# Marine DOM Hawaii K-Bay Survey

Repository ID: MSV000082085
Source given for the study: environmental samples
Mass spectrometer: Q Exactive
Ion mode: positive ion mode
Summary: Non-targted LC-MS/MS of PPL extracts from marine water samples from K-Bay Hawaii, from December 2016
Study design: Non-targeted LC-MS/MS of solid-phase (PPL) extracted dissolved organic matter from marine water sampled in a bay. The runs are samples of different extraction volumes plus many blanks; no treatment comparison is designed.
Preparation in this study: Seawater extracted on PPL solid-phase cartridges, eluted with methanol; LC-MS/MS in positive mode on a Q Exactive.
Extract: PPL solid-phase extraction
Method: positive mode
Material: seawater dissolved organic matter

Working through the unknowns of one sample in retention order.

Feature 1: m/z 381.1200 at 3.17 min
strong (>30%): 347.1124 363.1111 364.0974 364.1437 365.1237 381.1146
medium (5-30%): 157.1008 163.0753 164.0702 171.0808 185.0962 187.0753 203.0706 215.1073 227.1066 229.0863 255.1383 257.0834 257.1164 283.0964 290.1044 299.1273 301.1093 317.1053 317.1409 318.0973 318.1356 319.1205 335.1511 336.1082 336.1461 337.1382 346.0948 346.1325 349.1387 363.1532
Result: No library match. Formula: undetermined. Mass differences fit H2O to 363.1111, CH2O2 + H2O to 317.1053. By mass alone: 157.1008 C12H13+.

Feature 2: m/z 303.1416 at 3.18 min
strong (>30%): 303.1404 [C12H24NaO7+ precursor]
medium (5-30%): 157.0837 [C6H14NaO3+ (loss of C6H10O4)] 171.0992 [C7H16NaO3+ (loss of C5H8O4)]
weak (<5%): 87.0441 95.0492 95.0852 105.0696 107.0853 119.0858 124.0752 125.0592 135.0807 137.0601 145.1009 153.0549 [C8H9O3+ (loss of C4H15NaO4)] 158.0855 177.0910 179.0702 191.0701 251.0919 269.1016 271.0715 271.1030 286.0349 287.1120 [C11H20NaO7+ (loss of CH4)]
Result: Best ion formula, uncertain: C12H24NaO7+.

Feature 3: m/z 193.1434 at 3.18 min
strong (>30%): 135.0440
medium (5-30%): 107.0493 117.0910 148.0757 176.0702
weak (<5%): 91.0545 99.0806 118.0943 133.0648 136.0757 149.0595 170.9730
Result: Ion C9H21O4+, likely [M+H]+ of C9H20O4; structure open. Much of the strong signal is not assigned to this ion.

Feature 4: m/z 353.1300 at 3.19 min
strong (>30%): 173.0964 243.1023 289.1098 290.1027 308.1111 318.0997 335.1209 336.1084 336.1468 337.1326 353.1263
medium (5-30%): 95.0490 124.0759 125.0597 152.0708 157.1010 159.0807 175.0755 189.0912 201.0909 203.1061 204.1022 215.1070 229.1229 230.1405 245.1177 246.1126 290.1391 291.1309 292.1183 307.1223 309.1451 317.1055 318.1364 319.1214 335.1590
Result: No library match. Formula: undetermined. Mass differences fit H2O to 335.1209. By mass alone: 157.1010 C12H13+.

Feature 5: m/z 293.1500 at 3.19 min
strong (>30%): 293.1493 [C15H21N2O4+ precursor]
medium (5-30%): 124.0756 [C7H10NO+ (loss of C8H11NO3)] 216.1017 [C13H14NO2+ (loss of C2H7NO2)] 234.1116 [C13H16NO3+ (loss of C2H5NO)] 248.0916 [C13H14NO4+ (loss of C2H7N)] 248.1283 [C14H18NO3+ (loss of CH3NO)] 249.1246 [C13H17N2O3+ (loss of C2H4O)] 258.1126 [C15H16NO3+ (loss of H2O + NH3)] 261.1232 [C14H17N2O3+ (loss of CH4O)] 262.1069 [C14H16NO4+ (loss of CH5N)] 275.1000 275.1375 [C15H19N2O3+ (loss of H2O)] 276.1234 [C15H18NO4+ (loss of NH3)]
weak (<5%): 105.0706 [C8H9+ (loss of C7H12N2O4)] 109.0649 [C7H9O+ (loss of C8H12N2O3)] 110.0600 [C6H8NO+ (loss of C9H13NO3)] 133.1015 [C10H13+ (loss of C5H8N2O4)] 136.0758 [C8H10NO+ (loss of C7H11NO3)] 137.0594 [C8H9O2+ (loss of C7H12N2O2)] 138.0548 [C7H8NO2+ (loss of C8H13NO2)] 138.0911 [C8H12NO+ (loss of C7H9NO3)] 147.0801 [C10H11O+ (loss of C5H10N2O3)] 147.0909 [C9H11N2+ (loss of C6H10O4)] 159.0803 [C11H11O+ (loss of C4H10N2O3)] 161.0960 [C11H13O+ (loss of C4H8N2O3)] 173.0963 [C12H13O+ (loss of C3H8N2O3)] 174.0906 [C11H12NO+ (loss of C4H9NO3)] 175.1121 [C12H15O+ (loss of C3H6N2O3)] 176.0709 [C10H10NO2+ (loss of C5H11NO2)] 202.1232 [C13H16NO+ (loss of C2H5NO3)] 203.1055 [C13H15O2+ (loss of C2H6N2O2)] 204.1021 [C12H14NO2+ (loss of C3H7NO2)] 230.0818 [C13H12NO3+ (loss of C2H9NO)] 230.1178 [C14H16NO2+ (loss of CH5NO2)] 232.1344 [C14H18NO2+ (loss of CH3NO2)] 233.1283 [C13H17N2O2+ (loss of C2H4O2)]
Result: Ion C15H21N2O4+, likely [M+H]+ of C15H20N2O4; structure open.
Possible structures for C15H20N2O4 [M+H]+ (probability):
- Bripiodionen, CC(C)C1OC(=C2C(=O)C(CC(N)=O)N=C2O)C=CC1C (0.15)
- Fusarochromanone, CC1(C)CC(=O)c2c(ccc(C(=O)CC(N)CO)c2N)O1 (0.04)
- other (0.81)

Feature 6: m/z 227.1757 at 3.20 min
strong (>30%): 100.1121 [C6H14N+ (loss of C6H9NO2)] 227.1756 [C12H23N2O2+ precursor]
medium (5-30%): 96.0808 [C6H10N+ (loss of C6H13NO2)] 101.1154 163.9404 209.1649 [C12H21N2O+ (loss of H2O)]
weak (<5%): 83.0857 [C6H11+ (loss of C6H12N2O2)] 114.0914 128.9510 181.9507 210.1677
Result: Ion C12H23N2O2+, likely [M+H]+ of C12H22N2O2; structure open.
Possible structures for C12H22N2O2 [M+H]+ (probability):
- 1,8-diazacyclotetradecane-2,7-dione, O=C1CCCCC(=O)NCCCCCCN1 (0.51)
- other (0.49)

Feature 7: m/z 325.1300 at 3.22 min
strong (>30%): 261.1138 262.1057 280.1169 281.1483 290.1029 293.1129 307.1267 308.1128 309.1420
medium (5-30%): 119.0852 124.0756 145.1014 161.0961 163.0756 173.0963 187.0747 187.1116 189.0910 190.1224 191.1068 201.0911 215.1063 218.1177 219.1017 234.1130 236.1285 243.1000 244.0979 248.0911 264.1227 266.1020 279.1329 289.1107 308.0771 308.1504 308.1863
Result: Likely calcium adduct ion: CaC13H26O5Na+.

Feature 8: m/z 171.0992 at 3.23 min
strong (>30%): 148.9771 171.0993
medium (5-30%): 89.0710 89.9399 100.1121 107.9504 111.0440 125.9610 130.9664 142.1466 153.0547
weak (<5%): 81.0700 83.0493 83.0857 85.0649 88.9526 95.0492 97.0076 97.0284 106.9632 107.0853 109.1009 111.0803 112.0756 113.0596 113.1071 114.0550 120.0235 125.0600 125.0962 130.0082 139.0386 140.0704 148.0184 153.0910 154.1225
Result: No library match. Formula: undetermined. By mass alone: 114.0550 C5H8NO2+, 113.1071 C6H13N2+.
